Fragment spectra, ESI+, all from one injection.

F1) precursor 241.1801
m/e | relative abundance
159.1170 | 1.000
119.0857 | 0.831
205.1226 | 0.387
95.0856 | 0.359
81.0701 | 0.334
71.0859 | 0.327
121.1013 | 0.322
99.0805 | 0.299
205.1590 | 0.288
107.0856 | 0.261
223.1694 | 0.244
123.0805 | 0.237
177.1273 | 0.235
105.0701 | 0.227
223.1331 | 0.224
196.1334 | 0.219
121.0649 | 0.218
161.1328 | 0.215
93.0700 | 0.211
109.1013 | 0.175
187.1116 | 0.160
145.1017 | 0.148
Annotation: Likely formula C14H24O3 ([M+H]+, ion C14H25O3+). Estimated probability 0.71. Retention 184 s.
Peaks: 223.1694 = C14H23O2+ (loss of H2O); 205.1590 = C14H21O+ (loss of 2 H2O); 177.1273 = C12H17O+ (loss of C2H8O2); 161.1328 = C12H17+ (loss of C2H8O3); 159.1170 = C12H15+ (loss of C2H10O3); 145.1017 = C11H13+ (loss of C3H12O3); 123.0805 = C8H11O+ (loss of C6H14O2); 121.0649 = C8H9O+ (loss of C6H16O2); 119.0857 = C9H11+ (loss of C5H14O3); 109.1013 = C8H13+ (loss of C6H12O3); 107.0856 = C8H11+ (loss of C6H14O3); 105.0701 = C8H9+ (loss of C6H16O3); 99.0805 = C6H11O+ (loss of C8H14O2); 95.0856 = C7H11+ (loss of C7H14O3); 93.0700 = C7H9+ (loss of C7H16O3); 81.0701 = C6H9+ (loss of C8H16O3); 71.0859 = C5H11+ (loss of C9H14O3)

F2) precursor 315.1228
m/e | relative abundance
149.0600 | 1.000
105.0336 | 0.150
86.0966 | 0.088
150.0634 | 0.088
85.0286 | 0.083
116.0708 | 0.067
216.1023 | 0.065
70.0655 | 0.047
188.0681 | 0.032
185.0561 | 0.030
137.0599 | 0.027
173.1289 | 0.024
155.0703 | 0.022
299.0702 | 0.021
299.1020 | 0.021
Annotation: Likely Diethylene glycol dibenzoate, O=C(OCCOCCOC(=O)c1ccccc1)c1ccccc1 (C18H18O5, [M+H]+). Estimated probability 0.81. Retention 95 s.
Structure candidates for C18H18O5 [M+H]+, most likely first: Diethylene glycol dibenzoate, O=C(OCCOCCOC(=O)c1ccccc1)c1ccccc1 (0.81); not listed (0.19)
Peaks: 149.0600 = C9H9O2+ (piece *CCOC(=O)c1ccccc1); 105.0336 = C7H5O+ benzoyl; 85.0286 = C4H5O2+

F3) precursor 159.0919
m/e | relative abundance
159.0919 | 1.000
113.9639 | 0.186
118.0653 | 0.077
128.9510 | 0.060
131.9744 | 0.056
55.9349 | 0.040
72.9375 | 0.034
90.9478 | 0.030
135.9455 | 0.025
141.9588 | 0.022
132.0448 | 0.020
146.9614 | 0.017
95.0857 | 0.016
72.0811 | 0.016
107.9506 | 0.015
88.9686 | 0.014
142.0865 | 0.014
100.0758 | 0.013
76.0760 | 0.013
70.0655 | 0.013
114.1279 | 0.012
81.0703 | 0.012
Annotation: Tentative composition C10H11N2+. Retention 109 s.

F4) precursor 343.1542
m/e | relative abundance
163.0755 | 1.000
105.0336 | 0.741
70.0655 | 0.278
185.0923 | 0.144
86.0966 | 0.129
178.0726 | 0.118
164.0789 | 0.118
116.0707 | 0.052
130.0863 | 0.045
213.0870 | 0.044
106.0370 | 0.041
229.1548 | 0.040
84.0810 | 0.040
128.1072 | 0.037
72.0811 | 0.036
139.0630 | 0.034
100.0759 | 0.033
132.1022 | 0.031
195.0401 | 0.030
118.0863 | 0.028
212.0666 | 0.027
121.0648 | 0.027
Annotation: Low-mass fragments fit 116.0707 C5H10NO2+, 86.0966 C5H12N+, 70.0655 C4H8N+. Possible markers: 70.0655 (proline immonium). No formula scored well. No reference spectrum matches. Retention 93 s.

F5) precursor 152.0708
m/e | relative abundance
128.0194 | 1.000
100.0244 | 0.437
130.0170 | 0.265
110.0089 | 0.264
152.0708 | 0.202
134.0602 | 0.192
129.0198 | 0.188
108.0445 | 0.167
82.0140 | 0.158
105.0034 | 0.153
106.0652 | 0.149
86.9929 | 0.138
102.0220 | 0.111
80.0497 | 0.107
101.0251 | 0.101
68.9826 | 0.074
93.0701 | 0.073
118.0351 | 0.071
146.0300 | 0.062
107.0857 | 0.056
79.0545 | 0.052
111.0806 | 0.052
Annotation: Ion formula C8H10NO2+; adduct and structure open. Much of the strong signal is not assigned to this ion. Retention 87 s.

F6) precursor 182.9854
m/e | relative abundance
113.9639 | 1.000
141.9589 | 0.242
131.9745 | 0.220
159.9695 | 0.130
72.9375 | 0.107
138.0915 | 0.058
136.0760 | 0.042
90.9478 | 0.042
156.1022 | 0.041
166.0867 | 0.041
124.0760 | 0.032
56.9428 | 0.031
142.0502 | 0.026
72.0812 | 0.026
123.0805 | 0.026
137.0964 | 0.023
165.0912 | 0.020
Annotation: Reads as inorganic or metal-containing ion. Estimated probability 0.80. Retention 106 s.

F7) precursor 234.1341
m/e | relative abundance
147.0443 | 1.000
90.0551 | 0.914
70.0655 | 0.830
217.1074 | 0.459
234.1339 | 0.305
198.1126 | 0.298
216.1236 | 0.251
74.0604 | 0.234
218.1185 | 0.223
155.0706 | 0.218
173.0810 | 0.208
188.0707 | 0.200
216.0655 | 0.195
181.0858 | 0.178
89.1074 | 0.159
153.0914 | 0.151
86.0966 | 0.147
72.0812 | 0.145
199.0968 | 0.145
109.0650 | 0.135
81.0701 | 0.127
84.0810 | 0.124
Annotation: Likely formula C10H19NO5 ([M+H]+, ion C10H20NO5+). Estimated probability 0.71. Retention 80 s.
Structure candidates for C10H19NO5 [M+H]+, most likely first: CC(O)C(C)(C)C(O)C(=O)NCCC(=O)O (0.26); not listed (0.74)
Peaks: 234.1339 = C10H20NO5+ (precursor); 217.1074 = C10H17O5+ (loss of NH3); 216.1236 = C10H18NO4+ (loss of H2O); 199.0968 = C10H15O4+ (loss of H2O + NH3); 198.1126 = C10H16NO3+ (loss of 2 H2O); 181.0858 = C10H13O3+ (loss of 2 H2O + NH3); 173.0810 = C8H13O4+ (loss of C2H7NO); 155.0706 = C8H11O3+ (loss of C2H9NO2); 153.0914 = C9H13O2+ (loss of CH7NO3); 109.0650 = C7H9O+ (loss of C3H11NO4); 90.0551 = C3H8NO2+ (loss of C7H12O3); 86.0966 = C5H12N+ (loss of C5H8O5); 84.0810 = C5H10N+ (loss of C5H10O5); 81.0701 = C6H9+ (loss of C4H11NO5); 74.0604 = C3H8NO+ (loss of C7H12O4); 72.0812 = C4H10N+ (loss of C6H10O5); 70.0655 = C4H8N+ (loss of C6H12O5)

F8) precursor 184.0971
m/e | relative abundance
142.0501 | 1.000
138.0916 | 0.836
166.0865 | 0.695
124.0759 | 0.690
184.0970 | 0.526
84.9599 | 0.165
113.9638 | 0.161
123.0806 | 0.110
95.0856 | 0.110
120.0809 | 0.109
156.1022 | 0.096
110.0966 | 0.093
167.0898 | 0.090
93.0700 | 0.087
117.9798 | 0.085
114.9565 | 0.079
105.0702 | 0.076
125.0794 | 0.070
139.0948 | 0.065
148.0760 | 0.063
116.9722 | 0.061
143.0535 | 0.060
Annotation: Likely formula C9H13NO3 ([M+H]+, ion C9H14NO3+). A better scan would help confirm this. Estimated probability 0.90. Retention 101 s.
Peaks: 184.0970 = C9H14NO3+ (precursor); 166.0865 = C9H12NO2+ (loss of H2O); 156.1022 = C8H14NO2+ (loss of CO); 148.0760 = C9H10NO+ (loss of 2 H2O); 142.0501 = C6H8NO3+ (loss of C3H6); 138.0916 = C8H12NO+ (loss of CH2O2); 124.0759 = C7H10NO+ (loss of C2H4O2); 123.0806 = C8H11O+ (loss of CH3NO2); 120.0809 = C8H10N+ (loss of CH2O2 + H2O); 110.0966 = C7H12N+ (loss of C2H2O3); 105.0702 = C8H9+ (loss of CH5NO3); 95.0856 = C7H11+ (loss of C2H3NO3); 93.0700 = C7H9+ (loss of C2H5NO3)

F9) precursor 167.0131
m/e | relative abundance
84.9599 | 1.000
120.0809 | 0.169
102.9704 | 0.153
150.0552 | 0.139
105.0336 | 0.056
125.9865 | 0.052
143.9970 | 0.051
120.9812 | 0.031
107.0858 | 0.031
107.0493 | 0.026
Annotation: Reads as calcium adduct ion (CaC5H7N2O2+). Estimated probability 0.86. Retention 81 s.

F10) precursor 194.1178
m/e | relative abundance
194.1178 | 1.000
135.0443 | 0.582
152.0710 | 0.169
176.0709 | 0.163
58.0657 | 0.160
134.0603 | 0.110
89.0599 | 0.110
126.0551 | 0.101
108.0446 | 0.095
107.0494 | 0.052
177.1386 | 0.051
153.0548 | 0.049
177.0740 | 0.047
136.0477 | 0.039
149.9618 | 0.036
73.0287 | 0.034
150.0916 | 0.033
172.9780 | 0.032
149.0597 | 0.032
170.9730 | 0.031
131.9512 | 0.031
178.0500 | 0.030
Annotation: Likely formula C11H15NO2 ([M+H]+, ion C11H16NO2+). Estimated probability 0.88. Retention 99 s.
Peaks: 194.1178 = C11H16NO2+ (precursor); 152.0710 = C8H10NO2+ (loss of C3H6); 150.0916 = C9H12NO+ (loss of C2H4O); 149.0597 = C9H9O2+ (loss of C2H7N); 135.0443 = C8H7O2+ (loss of C3H9N); 134.0603 = C8H8NO+ (loss of C3H8O); 126.0551 = C6H8NO2+ (loss of C5H8); 108.0446 = C6H6NO+ (loss of C5H10O); 107.0494 = C7H7O+ (loss of C4H9NO); 73.0287 = C3H5O2+ (loss of C8H11N); 58.0657 = C3H8N+ (loss of C8H8O2)

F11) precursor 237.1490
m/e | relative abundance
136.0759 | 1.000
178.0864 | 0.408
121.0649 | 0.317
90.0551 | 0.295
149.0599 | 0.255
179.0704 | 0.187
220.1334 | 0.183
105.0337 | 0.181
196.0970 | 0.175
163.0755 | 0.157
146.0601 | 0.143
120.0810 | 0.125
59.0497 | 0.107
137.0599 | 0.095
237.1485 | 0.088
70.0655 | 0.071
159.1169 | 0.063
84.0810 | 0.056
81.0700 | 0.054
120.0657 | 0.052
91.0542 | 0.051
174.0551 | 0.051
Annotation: Low-mass fragments fit 159.1169 C12H15+, 137.0599 C8H9O2+, 121.0649 C8H9O+, 91.0542 C7H7+, 84.0810 C5H10N+, 81.0700 C6H9+, 70.0655 C4H8N+, 59.0497 C3H7O+. No formula scored well. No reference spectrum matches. Retention 140 s.

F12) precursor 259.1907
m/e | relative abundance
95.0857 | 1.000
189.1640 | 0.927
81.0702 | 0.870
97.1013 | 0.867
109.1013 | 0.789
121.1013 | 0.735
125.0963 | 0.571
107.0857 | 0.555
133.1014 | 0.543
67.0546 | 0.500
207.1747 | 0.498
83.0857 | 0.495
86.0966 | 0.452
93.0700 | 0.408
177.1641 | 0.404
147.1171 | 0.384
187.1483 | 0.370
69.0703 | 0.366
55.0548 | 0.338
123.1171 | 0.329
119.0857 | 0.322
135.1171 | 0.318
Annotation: Low-mass fragments fit 125.0963 C8H13O+, 123.1171 C9H15+, 109.1013 C8H13+, 97.1013 C7H13+, 95.0857 C7H11+, 86.0966 C5H12N+, 83.0857 C6H11+, 81.0702 C6H9+, 69.0703 C5H9+, 67.0546 C5H7+, 55.0548 C4H7+. Possible markers: 86.0966 (leucine or isoleucine immonium). No formula scored well. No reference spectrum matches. Retention 199 s.

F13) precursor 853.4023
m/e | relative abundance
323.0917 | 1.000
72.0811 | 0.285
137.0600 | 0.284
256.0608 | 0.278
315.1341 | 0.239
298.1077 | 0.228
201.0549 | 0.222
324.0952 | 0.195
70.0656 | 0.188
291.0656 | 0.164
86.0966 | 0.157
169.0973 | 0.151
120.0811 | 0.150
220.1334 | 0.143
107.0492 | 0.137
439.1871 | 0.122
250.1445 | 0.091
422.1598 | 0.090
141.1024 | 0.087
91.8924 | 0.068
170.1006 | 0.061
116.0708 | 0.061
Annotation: Low-mass fragments fit 169.0973 C8H13N2O2+, 141.1024 C7H13N2O+, 137.0600 C8H9O2+, 120.0811 C8H10N+, 116.0708 C5H10NO2+, 107.0492 C7H7O+, 86.0966 C5H12N+, 72.0811 C4H10N+, 70.0656 C4H8N+. Possible markers: 86.0966 (leucine or isoleucine immonium), 70.0656 (proline immonium). No formula scored well. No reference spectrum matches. Retention 200 s.

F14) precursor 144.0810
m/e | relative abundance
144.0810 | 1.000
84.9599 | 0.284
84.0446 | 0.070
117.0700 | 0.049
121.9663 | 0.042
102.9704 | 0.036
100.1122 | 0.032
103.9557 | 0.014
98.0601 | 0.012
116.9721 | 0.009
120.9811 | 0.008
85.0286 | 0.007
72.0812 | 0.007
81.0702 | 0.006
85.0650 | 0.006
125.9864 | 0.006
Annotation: Tentative composition C10H10N+. Retention 80 s.

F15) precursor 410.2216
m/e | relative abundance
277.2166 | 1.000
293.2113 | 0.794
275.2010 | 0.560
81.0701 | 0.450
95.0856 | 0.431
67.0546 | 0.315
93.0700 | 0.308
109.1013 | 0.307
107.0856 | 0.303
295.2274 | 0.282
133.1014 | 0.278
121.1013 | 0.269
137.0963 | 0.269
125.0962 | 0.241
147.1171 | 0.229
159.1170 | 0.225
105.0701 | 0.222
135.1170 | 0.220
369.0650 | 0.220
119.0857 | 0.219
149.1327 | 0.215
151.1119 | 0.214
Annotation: Tentative composition C18H36NO7S+. A better scan would help confirm this. Estimated probability 0.85. Retention 201 s.
Peaks: 159.1170 = C12H15+; 151.1119 = C10H15O+; 149.1327 = C11H17+; 147.1171 = C11H15+; 137.0963 = C9H13O+; 125.0962 = C8H13O+; 119.0857 = C9H11+; 109.1013 = C8H13+; 107.0856 = C8H11+; 105.0701 = C8H9+; 95.0856 = C7H11+; 93.0700 = C7H9+; 81.0701 = C6H9+; 67.0546 = C5H7+

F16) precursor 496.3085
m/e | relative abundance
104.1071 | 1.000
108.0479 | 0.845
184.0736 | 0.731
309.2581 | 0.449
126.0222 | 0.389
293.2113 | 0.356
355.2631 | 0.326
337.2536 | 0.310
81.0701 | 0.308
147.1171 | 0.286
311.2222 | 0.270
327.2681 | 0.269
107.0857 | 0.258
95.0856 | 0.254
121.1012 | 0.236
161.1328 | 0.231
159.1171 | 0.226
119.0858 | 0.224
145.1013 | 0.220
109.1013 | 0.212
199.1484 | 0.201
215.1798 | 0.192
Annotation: Candidate ion formulas, none certain: C27H46NO5S+ (100% of fragment height). If C27H46NO5S+: peaks explained: 355.2631 C24H35O2+, 337.2536 C24H33O+, 327.2681 C23H35O+, 311.2222 C18H31O4+, 309.2581 C23H33+, 293.2113 C18H29O3+, 215.1798 C16H23+, 199.1484 C15H19+, 161.1328 C12H17+, 159.1171 C12H15+, 147.1171 C11H15+, 145.1013 C11H13+, 126.0222 C2H8NO3S+, 119.0858 C9H11+, 109.1013 C8H13+, 108.0479 C3H10NOS+, 107.0857 C8H11+, 104.1071 C5H14NO+, 95.0856 C7H11+, 81.0701 C6H9+. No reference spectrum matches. Retention 204 s.

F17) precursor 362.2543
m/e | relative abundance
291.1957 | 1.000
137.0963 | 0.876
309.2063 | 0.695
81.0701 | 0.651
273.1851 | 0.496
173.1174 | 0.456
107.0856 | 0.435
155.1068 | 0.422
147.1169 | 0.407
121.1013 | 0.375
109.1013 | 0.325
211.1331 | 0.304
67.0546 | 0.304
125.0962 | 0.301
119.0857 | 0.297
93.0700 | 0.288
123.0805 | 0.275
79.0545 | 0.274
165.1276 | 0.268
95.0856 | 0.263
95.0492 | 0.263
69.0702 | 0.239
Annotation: [M+NH4]+ of C18H32O6; a weak lead is delta14-9-PhytoF, CCC(O)C=CC(O)C1CC(O)C(CCCCCCCC(=O)O)O1 or something close to it. Estimated probability 0.59. Retention 179 s.
Structure candidates for C18H32O6 [M+NH4]+, most likely first: delta14-10-PhytoF, CCC(O)C=CC1OC(C(O)CCCCCCCC(=O)O)CC1O (0.13); delta14-9-PhytoF, CCC(O)C=CC(O)C1CC(O)C(CCCCCCCC(=O)O)O1 (0.09); delta10-13-PhytoF, CCC1OC(C(O)C=CC(O)CCCCCCCC(=O)O)CC1O (0.04); FA 18:2+4O, CCC(O)C1CC(O)C(C=CC(O)CCCCCCCC(=O)O)O1 (0.04); not listed (0.70)
Peaks: 309.2063 = C18H29O4+ (loss of 2 H2O + NH3); 291.1957 = C18H27O3+ (loss of H9NO3); 273.1851 = C18H25O2+ (loss of H11NO4); 173.1174 = C9H17O3+ (loss of C9H19NO3); 165.1276 = C11H17O+ (loss of C7H19NO5); 155.1068 = C9H15O2+; 147.1169 = C11H15+; 137.0963 = C9H13O+; 125.0962 = C8H13O+; 123.0805 = C8H11O+; 119.0857 = C9H11+; 109.1013 = C8H13+; 107.0856 = C8H11+; 95.0856 = C7H11+; 95.0492 = C6H7O+; 93.0700 = C7H9+; 81.0701 = C6H9+; 79.0545 = C6H7+; 69.0702 = C5H9+; 67.0546 = C5H7+

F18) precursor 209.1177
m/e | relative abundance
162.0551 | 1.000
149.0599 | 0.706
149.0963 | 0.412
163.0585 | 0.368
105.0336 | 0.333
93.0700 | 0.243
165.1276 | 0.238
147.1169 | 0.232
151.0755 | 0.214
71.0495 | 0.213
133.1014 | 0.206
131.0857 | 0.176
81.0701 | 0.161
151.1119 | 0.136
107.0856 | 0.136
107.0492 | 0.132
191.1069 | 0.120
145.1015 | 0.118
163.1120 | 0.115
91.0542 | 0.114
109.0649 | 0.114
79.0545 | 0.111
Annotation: Likely formula C12H16O3 ([M+H]+, ion C12H17O3+). Estimated probability 0.70. Retention 126 s.
Peaks: 191.1069 = C12H15O2+ (loss of H2O); 165.1276 = C11H17O+ (loss of CO2); 163.1120 = C11H15O+ (loss of CH2O2); 151.1119 = C10H15O+ (loss of C2H2O2); 151.0755 = C9H11O2+ (loss of C3H6O); 149.0963 = C10H13O+ (loss of C2H4O2); 149.0599 = C9H9O2+ (loss of C3H8O); 147.1169 = C11H15+ (loss of CH2O3); 145.1015 = C11H13+ (loss of CH2O2 + H2O); 131.0857 = C10H11+ (loss of C2H6O3); 109.0649 = C7H9O+ (loss of C5H8O2); 107.0856 = C8H11+ (loss of C4H6O3); 107.0492 = C7H7O+ (loss of C5H10O2); 105.0336 = C7H5O+ (loss of C5H12O2); 93.0700 = C7H9+ (loss of C5H8O3); 91.0542 = C7H7+ (loss of C5H10O3); 81.0701 = C6H9+ (loss of C6H8O3); 79.0545 = C6H7+ (loss of C6H10O3); 71.0495 = C4H7O+ (loss of C8H10O2)

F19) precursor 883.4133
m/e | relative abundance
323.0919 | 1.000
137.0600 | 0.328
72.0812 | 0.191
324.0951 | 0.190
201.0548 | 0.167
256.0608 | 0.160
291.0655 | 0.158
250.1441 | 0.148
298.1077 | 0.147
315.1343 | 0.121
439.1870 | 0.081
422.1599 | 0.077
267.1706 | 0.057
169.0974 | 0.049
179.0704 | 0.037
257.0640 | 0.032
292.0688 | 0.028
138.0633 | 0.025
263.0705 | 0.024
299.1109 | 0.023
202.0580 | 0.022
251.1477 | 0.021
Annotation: Low-mass fragments fit 137.0600 C8H9O2+, 72.0812 C4H10N+. No formula scored well. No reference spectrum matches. Retention 201 s.

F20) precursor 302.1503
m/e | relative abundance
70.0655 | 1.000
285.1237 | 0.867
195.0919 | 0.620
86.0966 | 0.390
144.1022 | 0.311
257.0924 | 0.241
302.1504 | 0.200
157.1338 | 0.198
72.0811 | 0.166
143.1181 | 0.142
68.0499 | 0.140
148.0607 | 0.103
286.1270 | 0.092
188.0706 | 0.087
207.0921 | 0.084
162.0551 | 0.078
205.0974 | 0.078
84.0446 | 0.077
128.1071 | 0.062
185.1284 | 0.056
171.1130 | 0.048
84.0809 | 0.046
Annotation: [M+H]+ of C16H19N3O3; a weak lead is prolyltryptophan, O=C(O)C(Cc1c[nH]c2ccccc12)NC(=O)C1CCCN1 or something close to it. Estimated probability 0.69. Retention 125 s.
Structure candidates for C16H19N3O3 [M+H]+, most likely first: prolyltryptophan, O=C(O)C(Cc1c[nH]c2ccccc12)NC(=O)C1CCCN1 (0.69); not listed (0.31)
Peaks: 302.1504 = C16H20N3O3+ (precursor); 285.1237 = C16H17N2O3+ (loss of NH3); 257.0924 = C14H13N2O3+ (loss of C2H7N); 207.0921 = C14H11N2+ (loss of C2H9NO3); 205.0974 = C11H13N2O2+ (loss of C5H7NO); 195.0919 = C13H11N2+ (loss of C3H9NO3); 188.0706 = C11H10NO2+ (loss of C5H10N2O); 171.1130 = C8H15N2O2+ (loss of C8H5NO); 162.0551 = C9H8NO2+ (loss of C7H12N2O); 144.1022 = C7H14NO2+ (loss of C9H6N2O); 143.1181 = C7H15N2O+ (loss of C9H5NO2); 128.1071 = C7H14NO+ (loss of C9H6N2O2); 86.0966 = C5H12N+; 84.0809 = C5H10N+; 84.0446 = C4H6NO+; 72.0811 = C4H10N+; 70.0655 = C4H8N+; 68.0499 = C4H6N+

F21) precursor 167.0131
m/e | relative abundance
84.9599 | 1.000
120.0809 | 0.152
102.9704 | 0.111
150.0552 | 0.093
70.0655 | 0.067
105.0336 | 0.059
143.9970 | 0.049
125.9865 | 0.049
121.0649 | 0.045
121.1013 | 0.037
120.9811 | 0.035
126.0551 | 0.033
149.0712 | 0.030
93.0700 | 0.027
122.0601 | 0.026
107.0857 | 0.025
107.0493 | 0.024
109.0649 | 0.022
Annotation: Reads as calcium adduct ion (CaC5H7N2O2+). Estimated probability 0.86. Retention 93 s.

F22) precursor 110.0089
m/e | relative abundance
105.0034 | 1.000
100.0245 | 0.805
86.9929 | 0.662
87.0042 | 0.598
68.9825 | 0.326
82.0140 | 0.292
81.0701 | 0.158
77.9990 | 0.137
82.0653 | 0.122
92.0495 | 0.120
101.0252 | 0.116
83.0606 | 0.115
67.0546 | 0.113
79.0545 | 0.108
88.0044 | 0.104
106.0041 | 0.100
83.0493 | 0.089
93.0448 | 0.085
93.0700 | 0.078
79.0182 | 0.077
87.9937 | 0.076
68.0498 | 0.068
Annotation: Reads as magnesium adduct ion (MgC3H4NO2+). Estimated probability 0.88. Retention 96 s.

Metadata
Source: Mus musculus
Acquired on: Q Exactive
Material: feces
Method: C18 positive mode DDA Q Exactive
Title: Maternal Infant Mouse Antibiotics
